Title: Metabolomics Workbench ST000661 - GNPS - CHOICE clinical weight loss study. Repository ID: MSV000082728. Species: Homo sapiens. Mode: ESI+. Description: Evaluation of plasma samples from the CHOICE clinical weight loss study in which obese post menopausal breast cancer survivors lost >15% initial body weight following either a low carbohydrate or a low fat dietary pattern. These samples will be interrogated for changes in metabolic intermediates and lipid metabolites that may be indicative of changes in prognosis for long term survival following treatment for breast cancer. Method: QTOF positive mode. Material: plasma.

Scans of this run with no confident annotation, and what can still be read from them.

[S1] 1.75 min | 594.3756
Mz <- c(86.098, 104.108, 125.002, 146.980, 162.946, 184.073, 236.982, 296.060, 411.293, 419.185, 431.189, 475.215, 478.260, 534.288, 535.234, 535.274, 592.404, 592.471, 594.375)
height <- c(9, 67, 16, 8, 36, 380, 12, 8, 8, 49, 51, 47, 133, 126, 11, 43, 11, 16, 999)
ion <- c(NA, "C5H14NO+", NA, NA, NA, "C5H15NO4P+", NA, NA, NA, NA, NA, NA, "C22H41NO8P+ (loss of C7H16O)", NA, NA, NA, NA, NA, "C29H57NO9P+ (precursor)")
Identity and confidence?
A weak lead: PC 21:1;O, C29H56NO9P, [M+H]+.

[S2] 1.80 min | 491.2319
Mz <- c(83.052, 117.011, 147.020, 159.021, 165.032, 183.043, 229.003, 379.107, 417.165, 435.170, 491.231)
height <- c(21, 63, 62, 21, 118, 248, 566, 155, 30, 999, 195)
ion <- c(NA, NA, "C5H8O3P+", NA, "C5H10O4P+", NA, "C5H11O6P2+", "C15H25O7P2+ (loss of C8H16)", NA, "C19H33O7P2+ (loss of C4H8)", "C23H41O7P2+ (precursor)")
What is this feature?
Ion formula probably C23H41O7P2+. Class: Benzene and substituted derivatives.

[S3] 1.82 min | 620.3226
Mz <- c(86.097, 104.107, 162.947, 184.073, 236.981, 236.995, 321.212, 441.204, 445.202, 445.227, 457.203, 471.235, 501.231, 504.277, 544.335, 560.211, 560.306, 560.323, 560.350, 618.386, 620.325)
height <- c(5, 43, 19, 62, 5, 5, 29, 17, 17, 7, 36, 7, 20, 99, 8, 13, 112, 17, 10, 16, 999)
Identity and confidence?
Precursor loses C2H4O2 to 560.306. Low-mass fragments fit 104.107 C5H14NO+. No formula scored well. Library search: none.

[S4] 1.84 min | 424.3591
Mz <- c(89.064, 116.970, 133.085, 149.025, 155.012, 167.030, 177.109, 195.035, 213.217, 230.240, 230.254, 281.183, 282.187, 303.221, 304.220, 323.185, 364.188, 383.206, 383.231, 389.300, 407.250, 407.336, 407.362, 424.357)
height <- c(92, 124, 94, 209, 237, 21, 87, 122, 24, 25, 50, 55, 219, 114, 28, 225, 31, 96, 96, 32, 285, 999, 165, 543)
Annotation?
Precursor loses NH3 to 407.336. Tentative formulas, best first: C26H50NOS+ (14% of fragment height). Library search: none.

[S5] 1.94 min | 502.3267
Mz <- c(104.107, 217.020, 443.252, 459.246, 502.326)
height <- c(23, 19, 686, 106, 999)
ion <- c(NA, NA, "C21H41NaO6P+ (loss of C3H9N)", NA, "C24H50NNaO6P+ (precursor)")
Annotation?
Likely the lipid LPC O-16:1 (C24H50NO6P, [M+Na]+).

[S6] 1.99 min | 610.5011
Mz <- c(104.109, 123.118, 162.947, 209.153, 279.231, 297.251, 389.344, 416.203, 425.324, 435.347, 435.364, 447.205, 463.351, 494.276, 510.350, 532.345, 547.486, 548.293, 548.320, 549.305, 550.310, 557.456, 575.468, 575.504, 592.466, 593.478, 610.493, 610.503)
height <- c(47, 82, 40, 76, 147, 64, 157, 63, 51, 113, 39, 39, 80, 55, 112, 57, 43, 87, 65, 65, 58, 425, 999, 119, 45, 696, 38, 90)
ion <- c(NA, NA, NA, "C13H21O2+", "C18H31O2+", NA, "C26H45O2+", NA, NA, "C27H47O4+ (loss of C9H21NO2)", NA, NA, NA, NA, NA, NA, NA, NA, NA, NA, NA, "C36H61O4+ (loss of 2 H2O + NH3)", "C36H63O5+ (loss of H2O + NH3)", NA, NA, "C36H65O6+ (loss of NH3)", NA, "C36H68NO6+ (precursor)")
Annotation?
Ion C36H68NO6+, likely [M+NH4]+ of C36H64O6; structure open.

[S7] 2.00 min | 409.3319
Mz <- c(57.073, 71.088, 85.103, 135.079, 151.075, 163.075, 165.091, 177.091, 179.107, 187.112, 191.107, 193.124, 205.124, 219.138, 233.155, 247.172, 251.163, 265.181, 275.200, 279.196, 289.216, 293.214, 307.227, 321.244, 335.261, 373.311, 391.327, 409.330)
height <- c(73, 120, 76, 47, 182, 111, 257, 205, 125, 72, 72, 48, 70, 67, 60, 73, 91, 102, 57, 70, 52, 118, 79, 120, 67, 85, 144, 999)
ion <- c(NA, NA, NA, NA, "C9H11O2+", "C10H11O2+", "C10H13O2+", "C11H13O2+", "C11H15O2+", "C13H15O+", "C12H15O2+", NA, NA, "C14H19O2+ (loss of C11H26O2)", NA, NA, "C15H23O3+ (loss of C10H22O)", "C16H25O3+ (loss of C9H20O)", NA, "C17H27O3+ (loss of C8H18O)", NA, NA, "C19H31O3+ (loss of C6H14O)", "C20H33O3+ (loss of C5H12O)", NA, "C25H41O2+ (loss of 2 H2O)", NA, "C25H45O4+ (precursor)")
Best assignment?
Ion formula probably C25H45O4+. A better scan would help confirm this.

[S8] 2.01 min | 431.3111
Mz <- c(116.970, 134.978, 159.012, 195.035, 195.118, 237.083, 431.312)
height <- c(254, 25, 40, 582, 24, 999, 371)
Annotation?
Ion formula probably C25H44NaO4+. This ion alone may not settle the call. Much of the strong signal is not assigned to this ion.

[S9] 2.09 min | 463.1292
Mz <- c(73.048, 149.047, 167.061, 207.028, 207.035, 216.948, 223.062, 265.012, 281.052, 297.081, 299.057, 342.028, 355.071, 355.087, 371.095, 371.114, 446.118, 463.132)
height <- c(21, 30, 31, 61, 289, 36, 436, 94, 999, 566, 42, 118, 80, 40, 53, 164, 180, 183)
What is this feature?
Reads as siloxane background ion.

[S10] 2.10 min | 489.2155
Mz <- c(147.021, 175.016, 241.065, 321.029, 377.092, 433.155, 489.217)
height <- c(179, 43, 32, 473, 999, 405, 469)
ion <- c("C5H8O3P+", "C6H8O4P+", NA, "C11H15O7P2+ (loss of C12H24)", "C15H23O7P2+ (loss of C8H16)", "C19H31O7P2+ (loss of C4H8)", "C23H39O7P2+ (precursor)")
Annotation?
Ion formula probably C23H39O7P2+. This ion alone may not settle the call.

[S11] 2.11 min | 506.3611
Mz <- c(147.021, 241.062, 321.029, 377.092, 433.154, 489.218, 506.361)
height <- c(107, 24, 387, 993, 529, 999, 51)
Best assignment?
Ion formula probably C26H53NO6P+. Much of the strong signal is not assigned to this ion.

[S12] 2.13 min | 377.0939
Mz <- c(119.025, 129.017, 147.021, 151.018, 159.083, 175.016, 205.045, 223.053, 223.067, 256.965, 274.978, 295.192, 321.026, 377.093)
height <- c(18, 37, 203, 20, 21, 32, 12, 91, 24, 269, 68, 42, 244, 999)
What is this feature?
Probably not a sample metabolite as such: iron adduct ion, FeC17H23NO5+.

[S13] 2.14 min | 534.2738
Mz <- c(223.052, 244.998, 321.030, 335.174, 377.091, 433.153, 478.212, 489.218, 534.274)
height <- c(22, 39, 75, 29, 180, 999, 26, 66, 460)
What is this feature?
Tentative formulas, best first: C25H46NO7P2+ (100% of fragment height). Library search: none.

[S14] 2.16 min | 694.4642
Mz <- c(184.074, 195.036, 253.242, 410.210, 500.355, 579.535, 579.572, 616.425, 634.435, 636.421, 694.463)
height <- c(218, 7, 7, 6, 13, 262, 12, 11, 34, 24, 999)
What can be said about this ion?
Ion formula probably C35H69NO10P+.

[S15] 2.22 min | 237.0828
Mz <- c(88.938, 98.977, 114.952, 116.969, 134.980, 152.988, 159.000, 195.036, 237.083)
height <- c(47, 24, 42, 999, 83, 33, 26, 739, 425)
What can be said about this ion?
Probably not a sample metabolite as such: calcium adduct ion, CaC8H21O3S+.

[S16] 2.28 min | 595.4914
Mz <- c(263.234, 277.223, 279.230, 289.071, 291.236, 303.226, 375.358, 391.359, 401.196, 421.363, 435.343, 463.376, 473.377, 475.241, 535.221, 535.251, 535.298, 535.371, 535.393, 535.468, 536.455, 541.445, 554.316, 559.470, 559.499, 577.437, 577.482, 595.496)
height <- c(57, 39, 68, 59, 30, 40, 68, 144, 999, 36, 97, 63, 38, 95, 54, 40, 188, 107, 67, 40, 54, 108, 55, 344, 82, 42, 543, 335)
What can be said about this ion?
Ion formula probably C36H67O6+. A better scan would help confirm this.

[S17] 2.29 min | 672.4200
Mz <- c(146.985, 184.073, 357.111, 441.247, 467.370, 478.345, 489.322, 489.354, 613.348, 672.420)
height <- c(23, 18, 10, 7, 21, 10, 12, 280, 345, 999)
ion <- c("C4H4O4P+", NA, NA, NA, "C26H52NaO5+", NA, NA, "C28H50NaO5+ (loss of C5H14NO4P)", "C30H55NaO9P+ (loss of C3H9N)", "C33H64NNaO9P+ (precursor)")
Annotation?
Ion formula probably C33H64NNaO9P+.

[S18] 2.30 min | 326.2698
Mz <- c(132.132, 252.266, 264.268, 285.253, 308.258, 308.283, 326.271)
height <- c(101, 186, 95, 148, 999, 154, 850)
ion <- c(NA, NA, "C18H34N+ (loss of CH2O3)", NA, "C19H34NO2+ (loss of H2O)", NA, "C19H36NO3+ (precursor)")
What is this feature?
Ion formula probably C19H36NO3+. A better scan would help confirm this.

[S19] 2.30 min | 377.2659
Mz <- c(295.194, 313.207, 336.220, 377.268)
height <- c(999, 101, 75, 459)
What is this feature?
The ion is C21H38NaO4+. This ion alone may not settle the call. Much of the strong signal is not assigned to this ion.
